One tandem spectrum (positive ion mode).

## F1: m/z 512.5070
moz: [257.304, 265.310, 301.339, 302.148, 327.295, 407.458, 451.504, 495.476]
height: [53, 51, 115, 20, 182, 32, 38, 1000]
ion: [null, null, null, null, null, null, null, "C32H63O3+ loss of NH3"]
Result: Tentative composition C32H66NO3+. Observed at 1572 s.

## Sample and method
Source: Tithonia diversifolia
Material: leaves
Extract: methanol:water 7:3
Method: positive mode, ion trap
Project: C.lacinia e T. diversifolia
MassIVE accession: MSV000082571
